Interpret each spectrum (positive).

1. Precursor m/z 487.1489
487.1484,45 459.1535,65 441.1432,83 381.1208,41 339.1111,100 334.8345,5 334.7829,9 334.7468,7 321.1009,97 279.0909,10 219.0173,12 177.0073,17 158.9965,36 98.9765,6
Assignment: Mass differences fit CO to 459.1535, CH2O2 to 441.1432. Candidate ion formulas, none certain: C19H27N4O9S+ (score 0.25, explains 72%). Observed at 3.0 min.

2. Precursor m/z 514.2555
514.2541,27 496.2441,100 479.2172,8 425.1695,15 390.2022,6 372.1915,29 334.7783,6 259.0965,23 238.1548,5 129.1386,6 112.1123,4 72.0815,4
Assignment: Tentative composition C27H36N3O7+. Observed at 1.9 min.
Fragment ions: 514.2541 = precursor; 496.2441 = C27H34N3O6+ loss of H2O; 479.2172 = C27H31N2O6+ loss of H2O + NH3; 425.1695 = C23H25N2O6+ loss of C4H11NO; 390.2022 = C20H28N3O5+; 372.1915 = C20H26N3O4+; 259.0965 = C15H15O4+; 238.1548 = C12H20N3O2+; 129.1386 = C7H17N2+; 112.1123 = C7H14N+; 72.0815 = C4H10N+

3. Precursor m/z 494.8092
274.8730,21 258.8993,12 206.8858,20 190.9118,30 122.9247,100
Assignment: Reads as inorganic or metal-containing ion. Observed at 1.8 min.

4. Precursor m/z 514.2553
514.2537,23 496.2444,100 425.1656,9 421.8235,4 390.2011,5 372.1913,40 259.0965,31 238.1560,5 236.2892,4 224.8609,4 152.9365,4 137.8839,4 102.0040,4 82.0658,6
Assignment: Mass differences fit H2O to 496.2444. Candidate ion formulas, none certain: C27H36N3O7+ (score 0.15, explains 50%). Observed at 2.0 min.

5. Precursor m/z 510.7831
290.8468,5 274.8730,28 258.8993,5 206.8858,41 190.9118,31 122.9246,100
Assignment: Reads as inorganic or metal-containing ion. Observed at 1.8 min.

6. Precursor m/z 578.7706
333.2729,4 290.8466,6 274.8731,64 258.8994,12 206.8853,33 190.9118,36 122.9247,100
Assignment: Reads as inorganic or metal-containing ion. Observed at 1.8 min.

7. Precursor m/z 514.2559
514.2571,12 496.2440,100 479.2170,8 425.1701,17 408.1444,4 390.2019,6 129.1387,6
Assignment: Tentative composition C27H36N3O7+. Observed at 1.9 min.
Fragment ions: 514.2571 = precursor; 496.2440 = C27H34N3O6+ loss of H2O; 479.2170 = C27H31N2O6+ loss of H2O + NH3; 425.1701 = C23H25N2O6+ loss of C4H11NO; 390.2019 = C20H28N3O5+; 129.1387 = C7H17N2+

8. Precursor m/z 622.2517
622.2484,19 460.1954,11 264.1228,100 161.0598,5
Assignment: Tentative composition C30H40NO13+. Observed at 1.9 min.
Fragment ions: 622.2484 = precursor; 460.1954 = C24H30NO8+; 264.1228 = C14H18NO4+; 161.0598 = C10H9O2+

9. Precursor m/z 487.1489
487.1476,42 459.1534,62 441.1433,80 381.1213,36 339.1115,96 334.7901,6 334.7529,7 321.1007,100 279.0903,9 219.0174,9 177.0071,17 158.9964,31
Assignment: Mass differences fit CO to 459.1534, CH2O2 to 441.1433. Observed at 3.0 min.

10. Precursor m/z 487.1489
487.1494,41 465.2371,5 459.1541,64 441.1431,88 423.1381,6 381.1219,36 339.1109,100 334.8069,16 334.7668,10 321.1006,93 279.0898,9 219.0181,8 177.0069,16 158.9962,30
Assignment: Mass differences fit CO to 459.1541, CH2O2 to 441.1431. Candidate ion formulas, none certain: C19H27N4O9S+ (score 0.28, explains 65%). Observed at 2.1 min.

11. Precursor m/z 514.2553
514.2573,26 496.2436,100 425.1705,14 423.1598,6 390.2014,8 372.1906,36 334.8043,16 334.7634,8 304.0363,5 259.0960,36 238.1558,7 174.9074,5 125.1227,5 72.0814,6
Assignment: Tentative composition C27H36N3O7+. This ion alone may not settle the call. Observed at 2.0 min.
Fragment ions: 514.2573 = precursor; 496.2436 = C27H34N3O6+ loss of H2O; 425.1705 = C23H25N2O6+ loss of C4H11NO; 390.2014 = C20H28N3O5+; 259.0960 = C15H15O4+; 238.1558 = C12H20N3O2+; 72.0814 = C4H10N+

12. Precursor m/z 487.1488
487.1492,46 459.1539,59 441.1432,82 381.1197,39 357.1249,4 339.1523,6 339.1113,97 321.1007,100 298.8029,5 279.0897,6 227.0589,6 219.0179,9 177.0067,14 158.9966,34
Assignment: Mass differences fit CO to 459.1539, CH2O2 to 441.1432. Observed at 2.1 min.

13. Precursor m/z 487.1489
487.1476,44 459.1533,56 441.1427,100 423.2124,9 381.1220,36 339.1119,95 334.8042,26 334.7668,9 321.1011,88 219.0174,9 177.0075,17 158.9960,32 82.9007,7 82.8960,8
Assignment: Mass differences fit CO to 459.1533, CH2O2 to 441.1427. Candidate ion formulas, none certain: C19H27N4O9S+ (score 0.31, explains 73%). Observed at 2.1 min.

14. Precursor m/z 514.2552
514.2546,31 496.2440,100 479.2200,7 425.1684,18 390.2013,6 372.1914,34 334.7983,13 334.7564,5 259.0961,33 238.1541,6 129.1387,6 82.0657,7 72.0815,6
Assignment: Tentative composition C27H36N3O7+. Observed at 2.0 min.
Fragment ions: 514.2546 = precursor; 496.2440 = C27H34N3O6+ loss of H2O; 390.2013 = C20H28N3O5+; 372.1914 = C20H26N3O4+; 259.0961 = C15H15O4+; 238.1541 = C12H20N3O2+; 129.1387 = C7H17N2+; 82.0657 = C5H8N+; 72.0815 = C4H10N+

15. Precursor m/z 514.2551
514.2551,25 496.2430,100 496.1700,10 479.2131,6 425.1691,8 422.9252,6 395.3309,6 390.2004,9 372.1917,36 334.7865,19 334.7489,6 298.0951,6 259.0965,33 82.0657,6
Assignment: Tentative composition C27H36N3O7+. Observed at 2.0 min.
Fragment ions: 514.2551 = precursor; 496.2430 = C27H34N3O6+ loss of H2O; 372.1917 = C20H26N3O4+; 259.0965 = C15H15O4+; 82.0657 = C5H8N+

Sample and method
Species: Lithospermum caroliniense
MS platform: Orbitrap Fusion
Setting: botanical garden, adult live plants
Material: leaf
Title: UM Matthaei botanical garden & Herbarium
